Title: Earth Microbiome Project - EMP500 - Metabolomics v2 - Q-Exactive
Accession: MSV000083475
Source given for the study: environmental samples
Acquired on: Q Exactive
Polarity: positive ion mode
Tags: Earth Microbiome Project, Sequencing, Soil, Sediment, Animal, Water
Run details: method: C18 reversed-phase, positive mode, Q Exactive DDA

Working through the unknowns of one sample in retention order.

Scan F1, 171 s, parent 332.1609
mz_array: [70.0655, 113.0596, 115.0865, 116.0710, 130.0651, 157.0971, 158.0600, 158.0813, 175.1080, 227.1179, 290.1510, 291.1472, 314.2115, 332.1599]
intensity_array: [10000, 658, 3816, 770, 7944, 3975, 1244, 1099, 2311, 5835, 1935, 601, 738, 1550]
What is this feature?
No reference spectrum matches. Candidate ion formulas, none certain: C17H22N3O4+ (83% of fragment height). Losses from the precursor: C2H2O to 290.1510. Fragments with one fitting formula: 158.0813 C7H12NO3+, 157.0971 C7H13N2O2+, 130.0651 C9H8N+, 116.0710 C5H10NO2+, 115.0865 C5H11N2O+, 113.0596 C6H9O2+, 70.0655 C4H8N+.

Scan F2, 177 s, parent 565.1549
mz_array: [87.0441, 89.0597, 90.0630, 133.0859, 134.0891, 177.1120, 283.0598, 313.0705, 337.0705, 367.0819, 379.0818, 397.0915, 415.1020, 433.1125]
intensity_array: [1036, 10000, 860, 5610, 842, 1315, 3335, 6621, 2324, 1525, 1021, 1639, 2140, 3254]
ann: ["C4H7O2+", "C4H9O2+", null, "C6H13O3+", null, "C8H17O4+", "C16H11O5+", "C17H13O6+", "C19H13O6+", "C20H15O7+ (C6H14O7 lost)", null, "C21H17O8+ (C5H12O6 lost)", "C21H19O9+ (C5H10O5 lost)", "C21H21O10+ (C5H8O4 lost)"]
Which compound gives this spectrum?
Tentatively O=c1cc(-c2ccc(O)cc2)oc2cc(O)c(C3OC(CO)C(O)C(O)C3OC3COC(O)C(O)C3O)c(O)c12 or a related isomer (C26H28O14, [M+H]+).

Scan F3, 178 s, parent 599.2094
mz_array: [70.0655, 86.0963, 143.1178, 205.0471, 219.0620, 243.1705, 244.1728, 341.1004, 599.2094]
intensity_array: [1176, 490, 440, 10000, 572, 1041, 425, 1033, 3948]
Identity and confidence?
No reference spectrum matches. No confident formula. Fragments with one fitting formula: 70.0655 C4H8N+.

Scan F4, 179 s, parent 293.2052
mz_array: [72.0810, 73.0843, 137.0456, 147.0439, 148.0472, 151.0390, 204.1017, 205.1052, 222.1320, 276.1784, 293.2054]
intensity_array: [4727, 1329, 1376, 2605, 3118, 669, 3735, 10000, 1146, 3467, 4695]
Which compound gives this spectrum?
Best ion formula, uncertain: C16H26N3O2+. The selected precursor is its M+1 isotope peak.

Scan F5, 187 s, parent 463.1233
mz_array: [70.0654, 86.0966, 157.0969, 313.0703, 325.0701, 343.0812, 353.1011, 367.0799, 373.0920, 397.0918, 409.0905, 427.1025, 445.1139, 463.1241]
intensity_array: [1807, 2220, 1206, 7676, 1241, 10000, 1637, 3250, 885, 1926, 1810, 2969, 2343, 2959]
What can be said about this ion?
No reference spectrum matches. Candidate ion formulas, none certain: C23H19N4O7+ (100% of fragment height). Losses from the precursor: H2O to 445.1139, 2 H2O to 427.1025, 3 H2O to 409.0905. Fragments with one fitting formula: 157.0969 C7H13N2O2+, 86.0966 C5H12N+, 70.0654 C4H8N+.

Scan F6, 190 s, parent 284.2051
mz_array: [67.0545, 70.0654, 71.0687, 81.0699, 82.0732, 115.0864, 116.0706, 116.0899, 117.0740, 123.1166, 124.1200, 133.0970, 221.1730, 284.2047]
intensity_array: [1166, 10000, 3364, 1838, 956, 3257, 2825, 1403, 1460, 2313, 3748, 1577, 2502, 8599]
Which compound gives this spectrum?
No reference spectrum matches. No confident formula. Fragments with one fitting formula: 133.0970 C5H13N2O2+, 123.1166 C9H15+, 115.0864 C5H11N2O+, 81.0699 C6H9+, 70.0654 C4H8N+, 67.0545 C5H7+.

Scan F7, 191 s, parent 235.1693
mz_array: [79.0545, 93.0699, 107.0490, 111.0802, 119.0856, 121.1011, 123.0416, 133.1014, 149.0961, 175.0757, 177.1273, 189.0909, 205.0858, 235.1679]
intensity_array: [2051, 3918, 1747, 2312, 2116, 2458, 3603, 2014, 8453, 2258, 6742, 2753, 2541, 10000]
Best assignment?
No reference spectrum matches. No confident formula. Fragments with one fitting formula: 149.0961 C10H13O+, 133.1014 C10H13+, 121.1011 C9H13+, 119.0856 C9H11+, 111.0802 C7H11O+, 107.0490 C7H7O+, 93.0699 C7H9+, 79.0545 C6H7+.

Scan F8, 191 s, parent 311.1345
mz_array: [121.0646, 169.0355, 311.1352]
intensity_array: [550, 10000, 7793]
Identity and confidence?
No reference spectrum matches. Candidate ion formulas, none certain: C13H19N4O5+ (78% of fragment height). If right, neutral C13H18N4O5, [M+H]+. If C13H19N4O5+: fragment formulas: 169.0355 C5H5N4O3+, 121.0646 C8H9O+.
